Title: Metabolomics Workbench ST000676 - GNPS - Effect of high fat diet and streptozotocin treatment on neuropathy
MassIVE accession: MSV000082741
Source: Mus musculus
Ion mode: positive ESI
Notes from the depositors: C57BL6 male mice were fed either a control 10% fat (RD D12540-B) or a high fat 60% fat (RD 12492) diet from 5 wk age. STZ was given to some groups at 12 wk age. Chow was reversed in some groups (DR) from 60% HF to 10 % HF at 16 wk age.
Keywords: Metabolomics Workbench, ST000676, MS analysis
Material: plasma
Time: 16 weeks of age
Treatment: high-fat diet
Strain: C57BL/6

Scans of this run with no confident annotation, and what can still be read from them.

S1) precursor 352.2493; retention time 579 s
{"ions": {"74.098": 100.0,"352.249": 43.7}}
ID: Composition C20H34NO4+; not identified further. This scan alone may not settle the call.

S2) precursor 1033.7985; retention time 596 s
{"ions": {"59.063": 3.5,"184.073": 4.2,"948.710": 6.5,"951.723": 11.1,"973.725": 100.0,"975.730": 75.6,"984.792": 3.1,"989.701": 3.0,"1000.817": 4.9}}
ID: Ion formula probably C67H105N2O6+. This ion alone may not settle the call. Confidence 0.67.

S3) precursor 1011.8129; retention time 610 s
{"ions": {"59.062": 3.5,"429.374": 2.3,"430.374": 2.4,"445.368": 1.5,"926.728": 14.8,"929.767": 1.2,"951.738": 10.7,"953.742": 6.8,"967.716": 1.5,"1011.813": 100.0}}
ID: Ion formula probably C65H107N2O6+. This ion alone may not settle the call. Confidence 0.70.

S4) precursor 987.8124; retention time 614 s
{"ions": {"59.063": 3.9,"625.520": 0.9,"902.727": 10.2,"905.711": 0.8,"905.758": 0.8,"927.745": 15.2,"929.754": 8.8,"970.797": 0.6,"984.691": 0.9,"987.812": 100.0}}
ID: A weak lead: PS O-50:2, C56H108NO9P, [M+NH4]+. This scan alone may not settle the call. Confidence 0.65.

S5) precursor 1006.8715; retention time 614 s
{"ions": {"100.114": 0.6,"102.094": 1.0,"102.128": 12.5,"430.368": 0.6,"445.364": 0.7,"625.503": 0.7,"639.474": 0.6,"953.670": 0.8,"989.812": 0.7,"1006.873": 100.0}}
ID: Ion formula probably C65H114NO6+. The selected precursor is its M+2 isotope peak. Confidence 0.53.

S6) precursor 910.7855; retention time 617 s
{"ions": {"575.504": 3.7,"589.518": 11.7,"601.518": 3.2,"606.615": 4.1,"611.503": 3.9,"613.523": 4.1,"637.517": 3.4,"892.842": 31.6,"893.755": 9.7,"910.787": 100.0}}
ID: Composition C58H104NO6+; not identified further. Likely class: Glycerolipids. Confidence 0.99.

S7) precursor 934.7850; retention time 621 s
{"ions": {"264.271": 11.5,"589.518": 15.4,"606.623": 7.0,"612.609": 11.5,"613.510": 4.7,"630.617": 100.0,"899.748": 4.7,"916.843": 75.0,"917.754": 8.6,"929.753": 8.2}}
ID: Ion formula probably C60H104NO6+. Confidence 0.89.

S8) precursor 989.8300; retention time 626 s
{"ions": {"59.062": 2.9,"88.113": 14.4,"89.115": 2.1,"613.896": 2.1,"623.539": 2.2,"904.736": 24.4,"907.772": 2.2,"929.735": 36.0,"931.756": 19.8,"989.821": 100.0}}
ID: Ion formula probably C63H109N2O6+. This ion alone may not settle the call. Confidence 0.75.

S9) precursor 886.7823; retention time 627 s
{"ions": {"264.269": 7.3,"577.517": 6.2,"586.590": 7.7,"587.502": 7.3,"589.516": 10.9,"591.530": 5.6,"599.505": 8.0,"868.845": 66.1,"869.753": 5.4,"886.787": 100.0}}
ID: Composition C56H104NO6+; not identified further.

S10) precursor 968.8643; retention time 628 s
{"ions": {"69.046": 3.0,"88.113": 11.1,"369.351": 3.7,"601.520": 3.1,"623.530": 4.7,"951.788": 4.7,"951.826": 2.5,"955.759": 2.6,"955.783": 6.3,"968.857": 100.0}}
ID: Ion formula probably C62H114NO6+. Likely class: Glycerolipids. Confidence 0.80.

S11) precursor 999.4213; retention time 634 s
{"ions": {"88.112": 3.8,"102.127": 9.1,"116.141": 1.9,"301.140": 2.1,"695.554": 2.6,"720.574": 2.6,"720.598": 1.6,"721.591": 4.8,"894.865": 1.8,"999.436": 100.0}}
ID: Fragments with one fitting formula: 102.127 C6H16N+, 88.112 C5H14N+.

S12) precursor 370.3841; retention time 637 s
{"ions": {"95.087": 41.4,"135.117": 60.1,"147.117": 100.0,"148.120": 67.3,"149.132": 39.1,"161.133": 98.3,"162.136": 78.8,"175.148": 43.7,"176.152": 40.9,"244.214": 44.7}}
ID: Fragments with one fitting formula: 161.133 C12H17+, 149.132 C11H17+, 147.117 C11H15+, 135.117 C10H15+.

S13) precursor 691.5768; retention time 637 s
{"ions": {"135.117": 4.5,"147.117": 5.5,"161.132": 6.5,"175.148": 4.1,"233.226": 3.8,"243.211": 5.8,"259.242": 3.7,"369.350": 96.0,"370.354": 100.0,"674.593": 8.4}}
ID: Tentative formulas, best first: C45H75N2O3+, score 0.13. Fragments with one fitting formula: 161.132 C12H17+, 147.117 C11H15+.

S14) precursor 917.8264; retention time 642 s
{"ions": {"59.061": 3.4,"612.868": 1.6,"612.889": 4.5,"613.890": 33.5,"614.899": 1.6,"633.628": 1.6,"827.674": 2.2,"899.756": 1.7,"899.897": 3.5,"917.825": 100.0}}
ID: Composition C57H109N2O6+; not identified further. This ion alone may not settle the call.

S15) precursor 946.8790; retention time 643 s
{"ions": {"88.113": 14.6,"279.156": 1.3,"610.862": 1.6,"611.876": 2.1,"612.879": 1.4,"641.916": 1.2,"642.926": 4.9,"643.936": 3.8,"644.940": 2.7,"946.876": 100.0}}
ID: Ion formula probably C60H116NO6+. This scan alone may not settle the call.

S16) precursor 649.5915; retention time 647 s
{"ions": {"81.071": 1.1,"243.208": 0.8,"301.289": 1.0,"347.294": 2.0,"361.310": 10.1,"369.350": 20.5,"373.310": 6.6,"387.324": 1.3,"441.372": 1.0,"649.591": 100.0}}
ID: A weak lead: CE 18:2, C45H76O2, [M+H]+. Confidence 0.57.

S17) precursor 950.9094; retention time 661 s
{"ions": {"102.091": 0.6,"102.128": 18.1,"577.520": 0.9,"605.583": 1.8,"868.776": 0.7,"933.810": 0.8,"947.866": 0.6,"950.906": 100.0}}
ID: Ion formula probably C60H120NO6+. This scan alone may not settle the call. Confidence 0.75.

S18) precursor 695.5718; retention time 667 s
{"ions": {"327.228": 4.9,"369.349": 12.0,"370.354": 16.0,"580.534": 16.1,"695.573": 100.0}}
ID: Ion formula probably C47H76NaO2+.

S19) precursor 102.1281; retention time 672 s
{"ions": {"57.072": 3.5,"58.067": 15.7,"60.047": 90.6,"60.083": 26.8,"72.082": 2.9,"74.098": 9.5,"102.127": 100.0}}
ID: Ion formula probably C6H16N+. Some main peaks are unassigned, so the spectrum may be mixed.

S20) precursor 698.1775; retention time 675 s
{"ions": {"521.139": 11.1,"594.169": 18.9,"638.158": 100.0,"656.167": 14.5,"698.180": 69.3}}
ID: Neutral losses: C2H2O to 656.167, C2H4O2 to 638.158.

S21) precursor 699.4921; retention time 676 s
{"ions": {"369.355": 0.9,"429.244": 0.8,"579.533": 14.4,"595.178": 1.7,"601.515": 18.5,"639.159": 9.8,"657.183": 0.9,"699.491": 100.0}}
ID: Fragments: 601.515 C37H70NaO4+, 579.533 C35H72NaO4+. Likely formula C37H73O8P ([M+Na]+, ion C37H73NaO8P+). Likely class: Glycerophospholipids. Confidence 0.81.

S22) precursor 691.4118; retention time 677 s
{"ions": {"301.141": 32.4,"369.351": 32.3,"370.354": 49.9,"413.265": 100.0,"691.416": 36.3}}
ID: Ion formula probably C40H60NaO8+. Confidence 0.68.

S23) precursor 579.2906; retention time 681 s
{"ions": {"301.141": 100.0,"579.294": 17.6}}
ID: Composition C32H44NaO8+; not identified further. This scan alone may not settle the call. Confidence 0.97.

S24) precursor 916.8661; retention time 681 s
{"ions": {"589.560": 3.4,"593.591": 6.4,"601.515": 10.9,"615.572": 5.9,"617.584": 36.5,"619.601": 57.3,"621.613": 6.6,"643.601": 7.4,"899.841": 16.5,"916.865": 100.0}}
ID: Ion formula probably C59H114NO5+.

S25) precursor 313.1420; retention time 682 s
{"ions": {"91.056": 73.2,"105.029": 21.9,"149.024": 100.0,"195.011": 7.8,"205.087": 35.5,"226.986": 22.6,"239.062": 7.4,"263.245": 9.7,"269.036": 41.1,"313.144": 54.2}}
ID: Ion formula probably C19H21O4+. This scan alone may not settle the call.

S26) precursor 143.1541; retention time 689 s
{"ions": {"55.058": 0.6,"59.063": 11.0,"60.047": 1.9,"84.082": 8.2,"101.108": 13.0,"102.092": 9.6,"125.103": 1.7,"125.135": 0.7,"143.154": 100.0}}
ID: Composition C8H19N2+; not identified further. This scan alone may not settle the call.

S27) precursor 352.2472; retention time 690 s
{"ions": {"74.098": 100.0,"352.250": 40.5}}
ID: Composition C20H34NO4+; not identified further. This scan alone may not settle the call.

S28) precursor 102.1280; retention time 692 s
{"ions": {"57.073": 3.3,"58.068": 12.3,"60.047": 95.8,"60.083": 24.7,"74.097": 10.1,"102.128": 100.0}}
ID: Likely formula C6H15N ([M+H]+, ion C6H16N+). Some main peaks are unassigned, so the spectrum may be mixed.

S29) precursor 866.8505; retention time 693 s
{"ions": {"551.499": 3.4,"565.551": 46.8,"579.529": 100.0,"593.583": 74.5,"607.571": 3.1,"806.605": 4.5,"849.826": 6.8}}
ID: Ion formula probably C55H112NO5+. Likely class: Glycerolipids. This scan alone may not settle the call. Confidence 0.77.

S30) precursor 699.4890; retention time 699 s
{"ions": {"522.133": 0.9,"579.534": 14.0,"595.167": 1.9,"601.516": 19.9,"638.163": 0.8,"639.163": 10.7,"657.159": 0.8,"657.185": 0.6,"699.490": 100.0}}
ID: Main product ions: 601.516 C37H70NaO4+, 579.534 C35H72NaO4+. Likely formula C37H73O8P ([M+Na]+, ion C37H73NaO8P+). Likely class: Glycerophospholipids. Confidence 0.81.
